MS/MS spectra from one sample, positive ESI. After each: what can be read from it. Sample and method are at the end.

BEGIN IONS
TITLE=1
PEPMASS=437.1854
435.242 24
435.169 100
377.163 18 C20H25O7+ (H5NaO2 lost)
246.145 29
245.142 21 C12H21O5+
228.134 26
227.131 26 C12H19O4+
172.109 16
171.104 18 C9H15O3+
125.098 30 C8H13O+
END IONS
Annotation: Likely formula C20H30O9 ([M+Na]+, ion C20H30NaO9+). Observed at 4.9 min.

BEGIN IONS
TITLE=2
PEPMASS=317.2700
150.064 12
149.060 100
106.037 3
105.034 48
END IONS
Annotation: Likely formula C18H36O4 ([M+H]+, ion C18H37O4+). Observed at 6.3 min.

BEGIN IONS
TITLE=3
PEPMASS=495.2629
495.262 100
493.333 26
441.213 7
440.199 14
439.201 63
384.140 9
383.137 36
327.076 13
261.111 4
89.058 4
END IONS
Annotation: Tentative composition C30H40O4P+. This scan alone may not settle the call. Observed at 7.9 min.

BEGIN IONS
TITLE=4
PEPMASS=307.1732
187.115 15
173.098 22 C12H13O+
159.083 18 C11H11O+
147.120 11
147.084 15
133.066 14 C9H9O+
131.051 100 C9H7O+
107.051 60 C7H7O+
105.073 9
101.062 13
END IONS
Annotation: Tentative composition C21H23O2+. This scan alone may not settle the call. Observed at 4.2 min.

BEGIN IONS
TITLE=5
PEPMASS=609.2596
609.260 100 C28H42NaO13+ precursor
607.320 15
550.241 25
549.237 62
489.216 37
429.193 20 C22H30NaO7+
387.177 27 C20H28NaO6+
369.171 25 C20H26NaO5+
261.113 13
227.147 28 C16H19O+
END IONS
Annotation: Likely formula C28H42O13 ([M+Na]+, ion C28H42NaO13+). This scan alone may not settle the call. Observed at 5.3 min.

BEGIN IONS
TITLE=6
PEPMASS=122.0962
122.096 100 C8H12N+ precursor
120.080 10
108.077 2
107.072 22
106.065 27 C7H8N+ (CH4 lost)
95.051 2
83.061 2
81.069 2 C6H9+ (C2H3N lost)
79.055 13 C6H7+ (C2H5N lost)
77.039 4 C6H5+ (C2H7N lost)
END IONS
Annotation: Likely formula C8H11N ([M+H]+, ion C8H12N+). Observed at 12.1 min.
Chance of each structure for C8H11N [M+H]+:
- 2,4,6-Trimethylpyridine, Cc1cc(C)nc(C)c1 0.21
- 3,5-Xylidine, Cc1cc(C)cc(N)c1 0.04
- 2,3-Xylidine, Cc1cccc(N)c1C 0.03
- 2,4-Dimethylaniline, Cc1ccc(N)c(C)c1 0.03
- none of these 0.69

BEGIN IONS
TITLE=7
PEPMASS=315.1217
150.062 11
149.059 100 C9H9O2+
106.037 4
105.034 47 C7H5O+ benzoyl
END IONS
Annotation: [M+H]+ of C18H18O5, probably Diethylene glycol dibenzoate, O=C(OCCOCCOC(=O)c1ccccc1)c1ccccc1. This scan alone may not settle the call. Observed at 12.5 min.
Chance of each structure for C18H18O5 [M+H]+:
- Diethylene glycol dibenzoate, O=C(OCCOCCOC(=O)c1ccccc1)c1ccccc1 0.75
- none of these 0.25

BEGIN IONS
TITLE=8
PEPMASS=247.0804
247.079 3 C14H15O2S+ precursor
155.016 10 C7H7O2S+ (C7H8 lost)
139.023 9 C7H7OS+
130.999 3
124.089 5
119.061 11
95.049 3
92.060 11
91.055 100 C7H7+
65.039 4 C5H5+
END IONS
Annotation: [M+H]+ of C14H14O2S, probably 1-methyl-4-(4-methylphenyl)sulfonylbenzene, Cc1ccc(S(=O)(=O)c2ccc(C)cc2)cc1. Observed at 5.8 min.
Chance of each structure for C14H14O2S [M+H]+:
- 1-methyl-4-(4-methylphenyl)sulfonylbenzene, Cc1ccc(S(=O)(=O)c2ccc(C)cc2)cc1 0.74
- none of these 0.26

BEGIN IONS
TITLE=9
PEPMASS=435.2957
217.107 8 C10H17O5+
173.081 13 C8H13O4+
163.133 17 C8H19O3+
157.085 15 C8H13O3+
156.073 9
155.070 100 C8H11O3+
145.122 10 C8H17O2+
111.044 16 C6H7O2+
107.070 7 C4H11O3+
89.060 19 C4H9O2+
END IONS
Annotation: [M+H]+ of C22H42O8, probably Bis[2-(2-butoxyethoxy)ethyl] hexandioate, CCCCOCCOCCOC(=O)CCCCC(=O)OCCOCCOCCCC. Observed at 6.7 min.
Chance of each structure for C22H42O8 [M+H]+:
- Bis[2-(2-butoxyethoxy)ethyl] hexandioate, CCCCOCCOCCOC(=O)CCCCC(=O)OCCOCCOCCCC 0.74
- bis[2-[2-(2-methylpropoxy)ethoxy]ethyl] hexanedioate, CC(C)COCCOCCOC(=O)CCCCC(=O)OCCOCCOCC(C)C 0.05
- none of these 0.21

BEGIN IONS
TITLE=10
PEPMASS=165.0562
165.053 6 C9H9O3+ precursor
152.067 4
124.087 8
121.029 46 C7H5O2+ (C2H4O lost)
106.037 8
105.035 100 C7H5O+ (C2H4O2 lost)
100.992 5
95.051 7 C6H7O+ (C3H2O2 lost)
84.961 23
77.039 11 C6H5+ (C3H4O3 lost)
END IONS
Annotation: Composition C9H9O3+; not identified further. This scan alone may not settle the call. Observed at 5.2 min.

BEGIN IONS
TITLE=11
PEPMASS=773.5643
771.463 15
770.453 14
428.111 35
427.106 61
365.136 50
233.175 30 C12H25O4+
175.132 69 C9H19O3+
163.074 16 C10H11O2+
117.092 100 C6H13O2+
115.076 15 C6H11O2+
END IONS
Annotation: [M+H]+ of C39H80O14; best candidate, uncertain: CC(O)COC(C)COC(C)COC(C)COC(C)COC(C)COC(C)COC(C)COC(C)COC(C)COC(C)COC(C)COC(C)CO. Class: Organooxygen compounds. This scan alone may not settle the call. Observed at 6.6 min.
Chance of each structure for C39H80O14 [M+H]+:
- CC(O)COC(C)COC(C)COC(C)COC(C)COC(C)COC(C)COC(C)COC(C)COC(C)COC(C)COC(C)COC(C)CO 0.59
- none of these 0.41

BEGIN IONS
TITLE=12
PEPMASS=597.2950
597.295 100 C28H46NaO12+ precursor
595.349 10
595.320 8
594.339 6
437.221 9
410.191 5
409.185 25
351.217 8
227.130 6 C12H19O4+
211.095 9
END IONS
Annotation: Tentative composition C28H46NaO12+. Observed at 5.5 min.

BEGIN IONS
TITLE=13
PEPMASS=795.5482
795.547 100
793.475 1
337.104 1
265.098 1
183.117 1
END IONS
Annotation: [M+Na]+ of C39H80O14; best candidate, uncertain: CC(O)COC(C)COC(C)COC(C)COC(C)COC(C)COC(C)COC(C)COC(C)COC(C)COC(C)COC(C)COC(C)CO. Class: Organooxygen compounds. Another ion of the same compound would help confirm this. Observed at 6.5 min.

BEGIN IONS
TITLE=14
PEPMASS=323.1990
211.074 6 C7H16O5P+
197.010 5
179.001 6
156.990 28
155.010 5 C3H8O5P+
138.979 25 C2H4O5P+
137.000 100 C3H6O4P+
110.984 8 CH4O4P+
109.006 17 C2H6O3P+
98.986 13 H4O4P+
END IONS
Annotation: Tentative composition C15H32O5P+. Observed at 6.5 min.
Chance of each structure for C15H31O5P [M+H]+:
- butyl 3-dibutoxyphosphorylpropanoate, CCCCOC(=O)CCP(=O)(OCCCC)OCCCC 0.35
- butyl 2-dibutoxyphosphorylpropanoate, CCCCOC(=O)C(C)P(=O)(OCCCC)OCCCC 0.07
- none of these 0.58

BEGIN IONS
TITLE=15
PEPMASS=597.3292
597.330 100 C29H50NaO11+ precursor
595.348 6
437.218 8 C21H34NaO8+
410.227 6
409.222 23
389.172 3
387.238 3
227.129 8 C12H19O4+
211.096 6
125.097 4 C8H13O+
END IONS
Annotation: Tentative composition C29H50NaO11+. Observed at 5.8 min.

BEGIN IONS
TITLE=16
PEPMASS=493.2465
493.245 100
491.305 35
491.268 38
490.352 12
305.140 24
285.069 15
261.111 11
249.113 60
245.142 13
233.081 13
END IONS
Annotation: Likely formula C24H38O9 ([M+Na]+, ion C24H38NaO9+). This scan alone may not settle the call. Observed at 5.3 min.

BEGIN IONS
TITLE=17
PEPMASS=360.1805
215.022 9
197.012 10
179.001 8
164.079 9
163.075 86 C10H11O2+
160.991 8
106.037 8
105.034 100 C7H5O+
END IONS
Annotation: [M+NH4]+ of C20H22O5; best candidate, uncertain: Di(propylene glycol) dibenzoate, CC(COCC(C)OC(=O)c1ccccc1)OC(=O)c1ccccc1. Class: Benzene and substituted derivatives. Observed at 6.8 min.
Chance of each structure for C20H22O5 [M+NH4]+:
- Di(propylene glycol) dibenzoate, CC(COCC(C)OC(=O)c1ccccc1)OC(=O)c1ccccc1 0.62
- 2-(2-benzoyloxypropoxy)propyl benzoate, CC(COC(=O)c1ccccc1)OCC(C)OC(=O)c1ccccc1 0.14
- 2-(1-benzoyloxypropan-2-yloxy)propyl benzoate, CC(COC(=O)c1ccccc1)OC(C)COC(=O)c1ccccc1 0.06
- 3-(3-benzoyloxypropoxy)propyl benzoate, O=C(OCCCOCCCOC(=O)c1ccccc1)c1ccccc1 0.04
- none of these 0.14

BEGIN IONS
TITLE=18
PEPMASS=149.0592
149.059 15 C9H9O2+ precursor
123.964 8
106.039 13
105.033 100 C7H5O+ (C2H4O lost)
92.901 7
90.904 49
89.909 7
77.040 10 C6H5+ (C3H4O2 lost)
71.931 7
64.928 15
END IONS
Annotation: [M+H]+ of C9H8O2; best candidate, uncertain: Cinnamic acid, O=C(O)C=Cc1ccccc1. Observed at 12.3 min.
Chance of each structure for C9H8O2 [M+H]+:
- Cinnamic acid, O=C(O)C=Cc1ccccc1 0.56
- Vinyl benzoate, C=COC(=O)c1ccccc1 0.10
- none of these 0.34

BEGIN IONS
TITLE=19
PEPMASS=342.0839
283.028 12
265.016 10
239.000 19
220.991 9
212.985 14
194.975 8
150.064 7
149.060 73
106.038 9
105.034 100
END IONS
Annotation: Probably not a sample metabolite as such: calcium adduct ion, CaC17H19N2OCl+. Observed at 6.0 min.

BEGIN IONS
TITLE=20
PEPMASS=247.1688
165.114 14 C8H13N4+ (C4H6N2 lost)
148.087 26 C8H10N3+ (C4H9N3 lost)
125.090 5
124.089 100 C6H10N3+
83.065 6
END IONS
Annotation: Tentative composition C12H19N6+. This scan alone may not settle the call. Observed at 8.3 min.

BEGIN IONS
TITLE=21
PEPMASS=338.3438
338.345 52 C22H44NO+ precursor
149.133 47 C11H17+
135.117 69 C10H15+
121.102 64 C9H13+
114.092 62 C6H12NO+
107.087 52 C8H11+
100.076 51 C5H10NO+
97.102 82 C7H13+
95.086 57 C7H11+
83.086 100 C6H11+
END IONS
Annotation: Likely formula C22H43NO ([M+H]+, ion C22H44NO+). Class: Fatty Acyls. Observed at 9.8 min.

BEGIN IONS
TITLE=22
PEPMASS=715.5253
713.431 16
338.109 10
337.105 24
239.084 11
233.176 26 C12H25O4+
175.133 68 C9H19O3+
157.100 11 C12H13+
117.092 100 C6H13O2+
115.075 11 C6H11O2+
99.081 11 C6H11O+
END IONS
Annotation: [M+H]+ of C36H74O13, probably PPG (12), CC(O)COC(C)COC(C)COC(C)COC(C)COC(C)COC(C)COC(C)COC(C)COC(C)COC(C)COC(C)CO. Observed at 6.3 min.
Chance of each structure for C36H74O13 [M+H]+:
- PPG (12), CC(O)COC(C)COC(C)COC(C)COC(C)COC(C)COC(C)COC(C)COC(C)COC(C)COC(C)COC(C)CO 0.82
- none of these 0.18

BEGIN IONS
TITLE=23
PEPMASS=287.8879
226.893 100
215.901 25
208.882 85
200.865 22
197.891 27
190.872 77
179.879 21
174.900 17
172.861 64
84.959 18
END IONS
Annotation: Likely inorganic or metal-containing ion. Observed at 12.3 min.

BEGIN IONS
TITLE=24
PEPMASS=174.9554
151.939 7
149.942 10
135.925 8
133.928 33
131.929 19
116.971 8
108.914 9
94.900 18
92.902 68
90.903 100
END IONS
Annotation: Likely inorganic or metal-containing ion. Observed at 12.2 min.

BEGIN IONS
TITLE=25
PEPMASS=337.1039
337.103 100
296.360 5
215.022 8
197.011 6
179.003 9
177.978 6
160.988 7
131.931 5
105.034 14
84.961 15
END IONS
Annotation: Tentative composition C18H18NaO5+. Another ion of the same compound would help confirm this. Observed at 12.4 min.

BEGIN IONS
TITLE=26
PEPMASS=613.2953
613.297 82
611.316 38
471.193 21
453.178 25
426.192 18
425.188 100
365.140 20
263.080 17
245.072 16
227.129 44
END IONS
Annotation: Tentative composition C29H50KO11+. Another ion of the same compound would help confirm this. Observed at 5.8 min.

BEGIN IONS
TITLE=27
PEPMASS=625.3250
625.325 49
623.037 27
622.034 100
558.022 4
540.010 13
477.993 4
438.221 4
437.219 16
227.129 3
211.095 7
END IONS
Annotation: Tentative composition C30H50NaO12+. Another ion of the same compound would help confirm this. Some main peaks are unassigned, so the spectrum may be mixed. Observed at 5.9 min.

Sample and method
Acquired on: maXis
Study design: Test of swab sampling for the International Space Station project. Swabs were loaded at different dose levels and compared with transfer controls, plate blanks and pooled QC samples.
Material: swab
Dose: medium
Dataset: International Space Station Swab Testing - Maxis
